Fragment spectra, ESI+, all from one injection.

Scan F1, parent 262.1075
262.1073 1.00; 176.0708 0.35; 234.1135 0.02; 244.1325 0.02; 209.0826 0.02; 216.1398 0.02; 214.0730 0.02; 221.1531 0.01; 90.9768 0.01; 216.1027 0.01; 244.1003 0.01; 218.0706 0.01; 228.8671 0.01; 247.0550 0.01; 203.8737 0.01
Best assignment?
C14H16NO4+; most likely C14H15NO4 as [M+H]+. No structure assigned. Observed at 480 s.
Peak assignments: m/z 262.1073 C14H16NO4+ precursor | m/z 234.1135 C13H16NO3+ (loss of CO) | m/z 176.0708 C10H10NO2+ (loss of C4H6O2)

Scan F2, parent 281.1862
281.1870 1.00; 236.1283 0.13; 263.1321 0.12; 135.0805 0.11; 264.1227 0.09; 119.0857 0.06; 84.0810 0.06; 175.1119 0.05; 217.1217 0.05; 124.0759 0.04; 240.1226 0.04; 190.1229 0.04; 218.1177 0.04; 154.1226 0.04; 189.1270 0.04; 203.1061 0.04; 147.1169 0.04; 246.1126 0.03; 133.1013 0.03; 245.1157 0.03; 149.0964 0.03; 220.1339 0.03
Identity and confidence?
Mass differences fit C2H7N to 236.1283, C3H9NO2 to 190.1229. Small ions: 154.1226 C9H16NO+, 149.0964 C10H13O+, 147.1169 C11H15+, 135.0805 C9H11O+, 133.1013 C10H13+, 124.0759 C7H10NO+, 119.0857 C9H11+, 84.0810 C5H10N+. Commonly read as 84.0810 (lysine or pipecolate immonium), though other structures fit. Observed at 237 s.

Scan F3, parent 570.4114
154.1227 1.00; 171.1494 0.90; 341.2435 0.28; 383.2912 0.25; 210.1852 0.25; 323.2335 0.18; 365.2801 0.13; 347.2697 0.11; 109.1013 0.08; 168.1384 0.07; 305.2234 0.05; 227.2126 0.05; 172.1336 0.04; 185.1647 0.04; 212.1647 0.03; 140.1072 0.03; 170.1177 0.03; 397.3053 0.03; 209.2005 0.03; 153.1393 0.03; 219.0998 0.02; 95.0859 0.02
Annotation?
Best ion formula, uncertain: C30H56N3O7+. Observed at 483 s.
Peak assignments: m/z 383.2912 C21H39N2O4+ | m/z 365.2801 C21H37N2O3+ | m/z 347.2697 C21H35N2O2+ | m/z 341.2435 C18H33N2O4+ | m/z 323.2335 C18H31N2O3+ | m/z 305.2234 C18H29N2O2+ | m/z 227.2126 C13H27N2O+ | m/z 210.1852 C13H24NO+ | m/z 172.1336 C9H18NO2+ | m/z 171.1494 C9H19N2O+ | m/z 168.1384 C10H18NO+ | m/z 154.1227 C9H16NO+ | m/z 109.1013 C8H13+

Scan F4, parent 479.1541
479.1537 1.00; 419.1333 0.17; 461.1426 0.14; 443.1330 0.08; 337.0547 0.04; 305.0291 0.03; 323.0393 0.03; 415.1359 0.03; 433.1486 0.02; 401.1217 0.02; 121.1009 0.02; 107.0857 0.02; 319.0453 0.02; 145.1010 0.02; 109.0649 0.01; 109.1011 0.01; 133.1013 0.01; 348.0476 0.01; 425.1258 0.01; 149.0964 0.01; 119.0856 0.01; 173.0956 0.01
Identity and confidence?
Mass differences fit 2 H2O to 443.1330, CH2O2 to 433.1486, C2H4O2 to 419.1333. Small ions: 149.0964 C10H13O+, 145.1010 C11H13+, 133.1013 C10H13+, 121.1009 C9H13+, 119.0856 C9H11+, 109.1011 C8H13+, 109.0649 C7H9O+, 107.0857 C8H11+. Candidate ion formulas, none certain: C23H32BrN2O4+, score 0.47; C22H24N4NaO7+, score 0.14. Observed at 448 s.

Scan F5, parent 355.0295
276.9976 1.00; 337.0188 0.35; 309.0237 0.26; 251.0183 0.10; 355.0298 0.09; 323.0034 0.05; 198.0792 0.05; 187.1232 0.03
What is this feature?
C14H16BrN2O4+; most likely C14H15BrN2O4 as [M+H]+. No structure assigned. Observed at 344 s.
Peak assignments: m/z 355.0298 C14H16BrN2O4+ precursor | m/z 337.0188 C14H14BrN2O3+ (loss of H2O) | m/z 323.0034 C13H12BrN2O3+ (loss of CH4O) | m/z 309.0237 C13H14BrN2O2+ (loss of CH2O2) | m/z 276.9976 C12H10BrN2O+ (loss of C2H6O3) | m/z 251.0183 C11H12BrN2+

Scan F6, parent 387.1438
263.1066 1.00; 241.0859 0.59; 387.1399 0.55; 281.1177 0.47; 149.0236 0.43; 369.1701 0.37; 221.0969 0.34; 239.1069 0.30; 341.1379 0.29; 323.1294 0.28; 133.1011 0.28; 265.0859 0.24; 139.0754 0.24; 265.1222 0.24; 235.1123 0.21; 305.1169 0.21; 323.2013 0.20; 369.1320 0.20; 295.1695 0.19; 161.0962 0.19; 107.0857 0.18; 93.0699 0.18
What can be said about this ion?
Best ion formula, uncertain: C21H23O7+. The call may need more than this one scan. Observed at 474 s.
Peak assignments: m/z 387.1399 C21H23O7+ precursor | m/z 341.1379 C20H21O5+ (loss of CH2O2) | m/z 305.1169 C20H17O3+ (loss of CH6O4) | m/z 281.1177 C18H17O3+ | m/z 265.1222 C18H17O2+ | m/z 265.0859 C17H13O3+ | m/z 263.1066 C18H15O2+ | m/z 241.0859 C15H13O3+ | m/z 239.1069 C16H15O2+ | m/z 235.1123 C17H15O+ | m/z 221.0969 C16H13O+ | m/z 161.0962 C11H13O+ | m/z 149.0236 C8H5O3+ | m/z 139.0754 C8H11O2+ | m/z 133.1011 C10H13+ | m/z 107.0857 C8H11+ | m/z 93.0699 C7H9+

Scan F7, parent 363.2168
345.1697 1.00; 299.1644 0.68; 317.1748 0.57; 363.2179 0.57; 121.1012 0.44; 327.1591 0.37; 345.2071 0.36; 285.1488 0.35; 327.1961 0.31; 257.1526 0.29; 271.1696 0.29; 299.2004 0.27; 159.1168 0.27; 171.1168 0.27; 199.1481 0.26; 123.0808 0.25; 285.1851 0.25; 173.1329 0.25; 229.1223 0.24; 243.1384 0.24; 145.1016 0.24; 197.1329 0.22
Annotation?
C21H31O5+; most likely C21H30O5 as [M+H]+. No structure assigned. Observed at 490 s.
Peak assignments: m/z 363.2179 C21H31O5+ precursor | m/z 345.2071 C21H29O4+ (loss of H2O) | m/z 327.1961 C21H27O3+ (loss of 2 H2O) | m/z 317.1748 C19H25O4+ (loss of C2H6O) | m/z 299.2004 C20H27O2+ (loss of CH2O2 + H2O) | m/z 299.1644 C19H23O3+ (loss of C2H8O2) | m/z 285.1851 C19H25O2+ (loss of C2H6O3) | m/z 285.1488 C18H21O3+ (loss of C3H10O2) | m/z 271.1696 C18H23O2+ (loss of C3H8O3) | m/z 243.1384 C16H19O2+ | m/z 229.1223 C15H17O2+ | m/z 199.1481 C15H19+ | m/z 197.1329 C15H17+ | m/z 173.1329 C13H17+ | m/z 171.1168 C13H15+ | m/z 159.1168 C12H15+ | m/z 145.1016 C11H13+ | m/z 123.0808 C8H11O+ | m/z 121.1012 C9H13+

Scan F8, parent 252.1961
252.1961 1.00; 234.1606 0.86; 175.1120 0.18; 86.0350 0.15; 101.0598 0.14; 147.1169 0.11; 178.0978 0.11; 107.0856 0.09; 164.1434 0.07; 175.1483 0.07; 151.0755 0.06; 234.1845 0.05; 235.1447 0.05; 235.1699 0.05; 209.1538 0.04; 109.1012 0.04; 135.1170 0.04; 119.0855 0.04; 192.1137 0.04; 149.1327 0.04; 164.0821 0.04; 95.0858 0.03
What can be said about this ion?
The ion is C15H26NO2+. Observed at 301 s.

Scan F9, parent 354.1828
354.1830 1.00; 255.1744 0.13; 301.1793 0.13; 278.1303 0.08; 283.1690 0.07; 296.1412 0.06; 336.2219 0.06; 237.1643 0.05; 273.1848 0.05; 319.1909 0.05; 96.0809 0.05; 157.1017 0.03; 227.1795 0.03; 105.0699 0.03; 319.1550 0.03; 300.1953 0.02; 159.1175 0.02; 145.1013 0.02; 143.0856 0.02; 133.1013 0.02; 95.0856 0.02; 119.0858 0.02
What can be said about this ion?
Best ion formula, uncertain: C19H29ClNO3+. Observed at 305 s.
Peak assignments: m/z 354.1830 C19H29ClNO3+ precursor | m/z 300.1953 C19H26NO2+ (loss of H3ClO) | m/z 296.1412 C16H23ClNO2+ (loss of C3H6O) | m/z 278.1303 C16H21ClNO+ (loss of C3H8O2) | m/z 273.1848 C18H25O2+ (loss of CH4ClNO) | m/z 255.1744 C18H23O+ (loss of CH6ClNO2) | m/z 237.1643 C18H21+ | m/z 227.1795 C17H23+ | m/z 159.1175 C12H15+ | m/z 157.1017 C12H13+ | m/z 145.1013 C11H13+ | m/z 143.0856 C11H11+ | m/z 133.1013 C10H13+ | m/z 119.0858 C9H11+ | m/z 105.0699 C8H9+ | m/z 96.0809 C6H10N+ | m/z 95.0856 C7H11+

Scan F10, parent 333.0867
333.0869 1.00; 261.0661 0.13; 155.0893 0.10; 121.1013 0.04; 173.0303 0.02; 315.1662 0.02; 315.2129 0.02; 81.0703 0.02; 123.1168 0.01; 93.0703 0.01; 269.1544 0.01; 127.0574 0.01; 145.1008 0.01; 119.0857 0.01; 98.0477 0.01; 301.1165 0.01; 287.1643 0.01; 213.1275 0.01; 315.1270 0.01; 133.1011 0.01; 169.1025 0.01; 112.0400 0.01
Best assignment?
Small ions: 145.1008 C11H13+, 133.1011 C10H13+, 123.1168 C9H15+, 121.1013 C9H13+, 119.0857 C9H11+, 93.0703 C7H9+, 81.0703 C6H9+. Candidate ion formulas, none certain: C11H17N4O6S+, score 0.21. Observed at 297 s.

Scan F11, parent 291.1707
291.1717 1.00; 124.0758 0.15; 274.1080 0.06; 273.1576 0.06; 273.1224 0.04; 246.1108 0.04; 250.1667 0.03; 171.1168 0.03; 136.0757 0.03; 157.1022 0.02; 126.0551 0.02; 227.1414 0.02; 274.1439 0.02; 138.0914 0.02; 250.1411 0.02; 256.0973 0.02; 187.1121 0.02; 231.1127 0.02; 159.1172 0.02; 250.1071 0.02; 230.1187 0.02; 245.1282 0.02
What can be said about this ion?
C16H23N2O3+; most likely C16H22N2O3 as [M+H]+. No structure assigned. Observed at 234 s.
Peak assignments: m/z 291.1717 C16H23N2O3+ precursor | m/z 274.1439 C16H20NO3+ (loss of NH3) | m/z 245.1282 C14H17N2O2+ (loss of C2H6O) | m/z 231.1127 C13H15N2O2+ (loss of C3H8O) | m/z 230.1187 C14H16NO2+ (loss of C2H7NO) | m/z 187.1121 C13H15O+ | m/z 171.1168 C13H15+ | m/z 159.1172 C12H15+ | m/z 157.1022 C12H13+ | m/z 138.0914 C8H12NO+ | m/z 136.0757 C8H10NO+ | m/z 126.0551 C6H8NO2+ | m/z 124.0758 C7H10NO+

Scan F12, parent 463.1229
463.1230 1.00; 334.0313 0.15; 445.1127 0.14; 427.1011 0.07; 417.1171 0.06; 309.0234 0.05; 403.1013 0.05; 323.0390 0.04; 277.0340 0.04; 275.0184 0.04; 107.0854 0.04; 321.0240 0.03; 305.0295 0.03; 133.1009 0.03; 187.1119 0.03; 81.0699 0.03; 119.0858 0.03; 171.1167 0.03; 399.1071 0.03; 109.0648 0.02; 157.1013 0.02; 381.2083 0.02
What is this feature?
Mass differences fit H2O to 445.1127, 2 H2O to 427.1011, CH2O2 to 417.1171, C2H4O2 to 403.1013. Small ions: 171.1167 C13H15+, 157.1013 C12H13+, 133.1009 C10H13+, 119.0858 C9H11+, 109.0648 C7H9O+, 107.0854 C8H11+, 81.0699 C6H9+. Candidate ion formulas, none certain: C22H28BrN2O4+, score 0.42; C21H20N4NaO7+, score 0.10. Observed at 417 s.

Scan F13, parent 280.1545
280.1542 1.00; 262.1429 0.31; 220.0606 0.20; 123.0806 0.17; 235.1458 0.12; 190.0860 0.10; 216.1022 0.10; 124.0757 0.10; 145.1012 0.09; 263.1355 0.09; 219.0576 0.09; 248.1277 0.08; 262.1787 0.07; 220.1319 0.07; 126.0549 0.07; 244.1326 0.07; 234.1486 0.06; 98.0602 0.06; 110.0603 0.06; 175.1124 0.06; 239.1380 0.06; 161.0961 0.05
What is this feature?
The ion is C15H22NO4+. Observed at 251 s.
Peak assignments: m/z 280.1542 C15H22NO4+ precursor | m/z 248.1277 C14H18NO3+ (loss of CH4O) | m/z 244.1326 C15H18NO2+ (loss of 2 H2O) | m/z 234.1486 C14H20NO2+ (loss of CH2O2) | m/z 216.1022 C13H14NO2+ (loss of C2H8O2) | m/z 190.0860 C11H12NO2+ (loss of C4H10O2) | m/z 175.1124 C12H15O+ | m/z 161.0961 C11H13O+ | m/z 145.1012 C11H13+ | m/z 126.0549 C6H8NO2+ | m/z 124.0757 C7H10NO+ | m/z 123.0806 C8H11O+ | m/z 110.0603 C6H8NO+ | m/z 98.0602 C5H8NO+

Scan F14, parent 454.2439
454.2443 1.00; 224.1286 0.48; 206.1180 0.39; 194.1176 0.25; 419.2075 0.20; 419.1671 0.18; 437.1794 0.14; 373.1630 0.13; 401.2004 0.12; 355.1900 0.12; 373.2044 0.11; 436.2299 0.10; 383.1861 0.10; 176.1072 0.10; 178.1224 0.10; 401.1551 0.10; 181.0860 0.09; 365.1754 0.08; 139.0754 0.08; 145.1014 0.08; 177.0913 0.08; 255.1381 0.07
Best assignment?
Best ion formula, uncertain: C23H36NO8+. Observed at 388 s.
Peak assignments: m/z 454.2443 C23H36NO8+ precursor | m/z 419.2075 C23H31O7+ (loss of H2O + NH3) | m/z 383.1861 C23H27O5+ (loss of H9NO3) | m/z 365.1754 C23H25O4+ (loss of H11NO4) | m/z 355.1900 C22H27O4+ (loss of CH9NO4) | m/z 224.1286 C12H18NO3+ | m/z 206.1180 C12H16NO2+ | m/z 194.1176 C11H16NO2+ | m/z 181.0860 C10H13O3+ | m/z 178.1224 C11H16NO+ | m/z 177.0913 C11H13O2+ | m/z 176.1072 C11H14NO+ | m/z 145.1014 C11H13+ | m/z 139.0754 C8H11O2+

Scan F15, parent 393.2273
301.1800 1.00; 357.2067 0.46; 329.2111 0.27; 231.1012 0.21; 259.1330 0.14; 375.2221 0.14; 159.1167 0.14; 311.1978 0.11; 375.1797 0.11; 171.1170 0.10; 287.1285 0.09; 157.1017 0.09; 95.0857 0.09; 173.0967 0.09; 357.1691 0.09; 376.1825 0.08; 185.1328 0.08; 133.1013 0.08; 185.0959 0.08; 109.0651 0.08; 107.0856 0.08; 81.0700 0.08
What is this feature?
C22H33O6+; most likely C22H32O6 as [M+H]+. No structure assigned. Observed at 494 s.
Peak assignments: m/z 357.2067 C22H29O4+ (loss of 2 H2O) | m/z 329.2111 C21H29O3+ (loss of CH2O2 + H2O) | m/z 301.1800 C19H25O3+ (loss of C3H8O3) | m/z 259.1330 C16H19O3+ | m/z 231.1012 C14H15O3+ | m/z 185.1328 C14H17+ | m/z 185.0959 C13H13O+ | m/z 173.0967 C12H13O+ | m/z 171.1170 C13H15+ | m/z 159.1167 C12H15+ | m/z 157.1017 C12H13+ | m/z 133.1013 C10H13+ | m/z 109.0651 C7H9O+ | m/z 107.0856 C8H11+ | m/z 95.0857 C7H11+ | m/z 81.0700 C6H9+

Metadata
Source given for the study: environmental samples
Instrument: Q Exactive
Preparation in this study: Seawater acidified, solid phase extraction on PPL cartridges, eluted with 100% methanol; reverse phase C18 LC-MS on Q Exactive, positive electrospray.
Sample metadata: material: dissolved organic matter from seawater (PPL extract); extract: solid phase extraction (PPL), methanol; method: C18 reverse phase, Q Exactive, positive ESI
Title: Lab ETNP 2017 and 2018
Tags: DOM, marine metabolomes
Accession: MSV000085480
